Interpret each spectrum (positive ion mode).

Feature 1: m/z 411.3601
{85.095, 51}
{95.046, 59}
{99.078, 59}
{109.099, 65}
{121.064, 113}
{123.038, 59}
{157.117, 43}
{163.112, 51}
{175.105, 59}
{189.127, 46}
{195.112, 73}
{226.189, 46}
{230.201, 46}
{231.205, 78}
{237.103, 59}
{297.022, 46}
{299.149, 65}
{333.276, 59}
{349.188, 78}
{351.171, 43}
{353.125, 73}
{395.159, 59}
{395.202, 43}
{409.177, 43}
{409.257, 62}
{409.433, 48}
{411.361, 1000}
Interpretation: Ion formula probably C29H47O+. This scan alone may not settle the call. It comes off at 9.2 min.

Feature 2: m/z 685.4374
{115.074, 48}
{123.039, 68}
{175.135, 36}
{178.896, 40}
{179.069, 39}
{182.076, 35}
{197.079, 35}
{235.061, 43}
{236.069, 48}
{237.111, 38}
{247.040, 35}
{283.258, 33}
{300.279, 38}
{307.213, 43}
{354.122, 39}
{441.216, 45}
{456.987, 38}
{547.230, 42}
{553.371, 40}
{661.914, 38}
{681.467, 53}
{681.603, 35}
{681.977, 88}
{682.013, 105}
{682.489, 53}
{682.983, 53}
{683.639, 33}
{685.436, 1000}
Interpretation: The ion is C42H63NaO4P+. This ion alone may not settle the call. It comes off at 10.0 min.

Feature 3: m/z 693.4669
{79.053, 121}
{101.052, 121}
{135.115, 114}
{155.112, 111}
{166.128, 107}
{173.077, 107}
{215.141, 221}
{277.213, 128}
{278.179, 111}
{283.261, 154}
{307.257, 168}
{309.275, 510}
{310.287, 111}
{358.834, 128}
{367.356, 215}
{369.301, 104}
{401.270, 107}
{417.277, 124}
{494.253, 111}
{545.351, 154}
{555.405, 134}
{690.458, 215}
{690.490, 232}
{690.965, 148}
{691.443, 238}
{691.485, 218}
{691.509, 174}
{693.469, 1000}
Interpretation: By mass alone: 135.115 C10H15+, 79.053 C6H7+. It comes off at 9.0 min.

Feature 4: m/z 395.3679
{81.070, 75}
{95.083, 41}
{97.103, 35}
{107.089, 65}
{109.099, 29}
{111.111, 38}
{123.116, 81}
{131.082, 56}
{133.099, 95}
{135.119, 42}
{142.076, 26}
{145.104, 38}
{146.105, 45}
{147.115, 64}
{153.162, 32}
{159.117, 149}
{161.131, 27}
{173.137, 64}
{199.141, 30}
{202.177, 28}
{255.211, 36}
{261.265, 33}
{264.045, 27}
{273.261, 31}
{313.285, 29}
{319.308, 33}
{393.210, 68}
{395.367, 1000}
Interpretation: Ion formula probably C29H47+. It comes off at 8.9 min.

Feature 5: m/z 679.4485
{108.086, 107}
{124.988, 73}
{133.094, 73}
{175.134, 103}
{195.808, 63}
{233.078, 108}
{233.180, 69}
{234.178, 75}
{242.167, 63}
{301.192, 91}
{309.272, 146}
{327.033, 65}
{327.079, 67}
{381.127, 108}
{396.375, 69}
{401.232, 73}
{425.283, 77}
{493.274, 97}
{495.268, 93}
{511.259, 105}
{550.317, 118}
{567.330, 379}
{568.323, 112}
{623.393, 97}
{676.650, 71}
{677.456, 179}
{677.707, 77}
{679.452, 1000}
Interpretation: No annotation. It comes off at 9.1 min.

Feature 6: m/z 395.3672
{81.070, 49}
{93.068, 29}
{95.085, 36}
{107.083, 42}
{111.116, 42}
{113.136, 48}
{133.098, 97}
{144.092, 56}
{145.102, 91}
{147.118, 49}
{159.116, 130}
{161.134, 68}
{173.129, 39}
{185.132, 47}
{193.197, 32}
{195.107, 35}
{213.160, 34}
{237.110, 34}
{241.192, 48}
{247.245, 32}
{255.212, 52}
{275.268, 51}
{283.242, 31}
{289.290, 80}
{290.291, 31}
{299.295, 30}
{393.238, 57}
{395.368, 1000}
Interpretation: By mass alone: 159.116 C12H15+, 111.116 C8H15+, 95.085 C7H11+, 81.070 C6H9+. It comes off at 9.1 min.

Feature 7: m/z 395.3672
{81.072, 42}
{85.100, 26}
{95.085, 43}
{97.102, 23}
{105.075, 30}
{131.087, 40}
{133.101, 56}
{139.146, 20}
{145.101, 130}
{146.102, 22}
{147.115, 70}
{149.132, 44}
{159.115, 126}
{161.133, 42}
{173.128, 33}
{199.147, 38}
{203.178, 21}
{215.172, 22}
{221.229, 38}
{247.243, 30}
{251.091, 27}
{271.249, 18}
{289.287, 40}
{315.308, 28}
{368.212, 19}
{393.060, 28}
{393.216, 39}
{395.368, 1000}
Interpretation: By mass alone: 149.132 C11H17+, 133.101 C10H13+, 95.085 C7H11+, 85.100 C6H13+. It comes off at 9.1 min.

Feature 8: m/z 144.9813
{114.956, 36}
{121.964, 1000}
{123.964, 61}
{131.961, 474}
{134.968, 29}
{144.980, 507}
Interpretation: Likely inorganic or metal-containing ion. Confidence 0.80. It comes off at 10.2 min.

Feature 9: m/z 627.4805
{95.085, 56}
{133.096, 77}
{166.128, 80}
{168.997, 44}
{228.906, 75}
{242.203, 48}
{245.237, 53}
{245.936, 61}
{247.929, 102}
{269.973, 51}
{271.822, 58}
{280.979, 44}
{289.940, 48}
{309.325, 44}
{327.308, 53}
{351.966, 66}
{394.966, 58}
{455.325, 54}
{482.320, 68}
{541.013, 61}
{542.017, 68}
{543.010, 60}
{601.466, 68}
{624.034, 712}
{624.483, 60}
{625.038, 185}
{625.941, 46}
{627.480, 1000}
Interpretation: By mass alone: 133.096 C5H13N2O2+, 95.085 C7H11+. It comes off at 9.0 min.

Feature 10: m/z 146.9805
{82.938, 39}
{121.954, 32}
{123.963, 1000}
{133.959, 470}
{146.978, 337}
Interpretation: Likely inorganic or metal-containing ion. Confidence 0.65. It comes off at 9.5 min.

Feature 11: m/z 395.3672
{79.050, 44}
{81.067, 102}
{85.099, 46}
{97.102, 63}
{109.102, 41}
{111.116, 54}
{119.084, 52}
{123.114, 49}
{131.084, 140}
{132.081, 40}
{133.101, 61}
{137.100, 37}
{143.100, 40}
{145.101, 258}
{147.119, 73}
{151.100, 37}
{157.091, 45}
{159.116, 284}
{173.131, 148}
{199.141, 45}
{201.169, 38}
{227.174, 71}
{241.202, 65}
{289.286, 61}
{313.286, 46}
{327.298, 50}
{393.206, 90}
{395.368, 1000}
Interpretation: Formula candidates: C29H47+ (score 0.57, explains 41%). Assuming C29H47+: peaks explained: 313.286 C23H37+, 289.286 C21H37+, 173.131 C13H17+, 159.116 C12H15+, 145.101 C11H13+, 133.101 C10H13+, 111.116 C8H15+. It comes off at 9.1 min.

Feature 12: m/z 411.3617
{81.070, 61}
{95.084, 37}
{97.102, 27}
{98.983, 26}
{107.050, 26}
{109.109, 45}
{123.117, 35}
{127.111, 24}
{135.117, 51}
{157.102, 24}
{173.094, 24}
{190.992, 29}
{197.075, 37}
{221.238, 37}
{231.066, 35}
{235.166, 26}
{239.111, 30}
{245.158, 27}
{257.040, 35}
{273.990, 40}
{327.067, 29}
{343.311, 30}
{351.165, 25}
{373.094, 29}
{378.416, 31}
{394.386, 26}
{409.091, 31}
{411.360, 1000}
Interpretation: Ion formula probably C29H47O+. It comes off at 9.0 min.

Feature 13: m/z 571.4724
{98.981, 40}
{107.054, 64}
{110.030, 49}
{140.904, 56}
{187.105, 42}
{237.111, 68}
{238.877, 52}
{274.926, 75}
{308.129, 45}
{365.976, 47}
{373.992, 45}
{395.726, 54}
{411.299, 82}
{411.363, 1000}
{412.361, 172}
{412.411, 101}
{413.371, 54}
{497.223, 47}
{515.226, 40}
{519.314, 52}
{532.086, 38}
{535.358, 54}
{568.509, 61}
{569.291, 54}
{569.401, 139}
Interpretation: Ion formula probably C37H63O4+. This scan alone may not settle the call. It comes off at 9.2 min.

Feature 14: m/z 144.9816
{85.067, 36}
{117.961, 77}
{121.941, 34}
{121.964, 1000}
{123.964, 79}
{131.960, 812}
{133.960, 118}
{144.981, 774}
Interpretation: Likely inorganic or metal-containing ion. Confidence 0.80. It comes off at 9.3 min.

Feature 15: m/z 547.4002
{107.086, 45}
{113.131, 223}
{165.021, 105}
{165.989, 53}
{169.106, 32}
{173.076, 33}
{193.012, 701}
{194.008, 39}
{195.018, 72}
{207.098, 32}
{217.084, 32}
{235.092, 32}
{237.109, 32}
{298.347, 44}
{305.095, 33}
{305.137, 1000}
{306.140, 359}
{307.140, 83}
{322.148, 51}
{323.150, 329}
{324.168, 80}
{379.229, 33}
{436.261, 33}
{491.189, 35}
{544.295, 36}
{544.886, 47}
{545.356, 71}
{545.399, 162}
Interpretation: Likely formula C33H54O6 ([M+H]+, ion C33H55O6+). This scan alone may not settle the call. Confidence 0.77. It comes off at 9.6 min.
Fragment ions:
- 193.012 C9H5O5+
- 305.137 C17H21O5+
Candidates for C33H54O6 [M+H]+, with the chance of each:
- Tris(2-ethylhexyl)trimellitate, CCCCC(CC)COC(=O)c1ccc(C(=O)OCC(CC)CCCC)c(C(=O)OCC(CC)CCCC)c1 (0.29)
- trioctyl benzene-1,2,4-tricarboxylate, CCCCCCCCOC(=O)c1ccc(C(=O)OCCCCCCCC)c(C(=O)OCCCCCCCC)c1 (0.22)
- other (0.49)

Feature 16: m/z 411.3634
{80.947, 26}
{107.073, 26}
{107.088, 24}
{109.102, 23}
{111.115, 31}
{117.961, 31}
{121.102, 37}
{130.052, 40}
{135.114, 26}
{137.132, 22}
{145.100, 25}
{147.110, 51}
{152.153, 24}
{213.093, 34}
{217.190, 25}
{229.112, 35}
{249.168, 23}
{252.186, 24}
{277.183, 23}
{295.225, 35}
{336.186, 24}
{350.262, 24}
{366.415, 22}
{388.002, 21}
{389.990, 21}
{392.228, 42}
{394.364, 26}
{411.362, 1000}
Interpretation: Ion formula probably C29H47O+. This scan alone may not settle the call. It comes off at 9.0 min.

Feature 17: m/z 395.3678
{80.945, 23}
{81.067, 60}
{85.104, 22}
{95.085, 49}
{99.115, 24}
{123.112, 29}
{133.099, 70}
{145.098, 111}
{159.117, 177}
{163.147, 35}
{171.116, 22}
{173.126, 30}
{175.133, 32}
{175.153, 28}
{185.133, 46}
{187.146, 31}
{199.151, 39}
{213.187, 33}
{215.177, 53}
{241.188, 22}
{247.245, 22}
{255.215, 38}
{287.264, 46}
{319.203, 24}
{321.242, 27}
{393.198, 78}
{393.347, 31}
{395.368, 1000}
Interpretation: By mass alone: 171.116 C13H15+, 163.147 C12H19+, 159.117 C12H15+, 95.085 C7H11+. It comes off at 8.9 min.

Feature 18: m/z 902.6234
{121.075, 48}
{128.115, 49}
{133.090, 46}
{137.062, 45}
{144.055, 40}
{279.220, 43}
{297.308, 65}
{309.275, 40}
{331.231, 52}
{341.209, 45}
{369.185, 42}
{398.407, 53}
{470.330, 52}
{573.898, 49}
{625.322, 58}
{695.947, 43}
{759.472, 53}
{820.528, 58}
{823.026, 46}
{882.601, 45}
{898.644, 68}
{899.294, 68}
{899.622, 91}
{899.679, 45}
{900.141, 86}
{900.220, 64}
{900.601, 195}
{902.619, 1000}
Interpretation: By mass alone: 144.055 C8H6N3+, 121.075 C7H9N2+. It comes off at 9.0 min.

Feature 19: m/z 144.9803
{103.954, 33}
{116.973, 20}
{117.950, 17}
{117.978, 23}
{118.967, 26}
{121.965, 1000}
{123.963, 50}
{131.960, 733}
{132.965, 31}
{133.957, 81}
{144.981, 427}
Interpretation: Likely inorganic or metal-containing ion. Confidence 0.80. It comes off at 10.2 min.
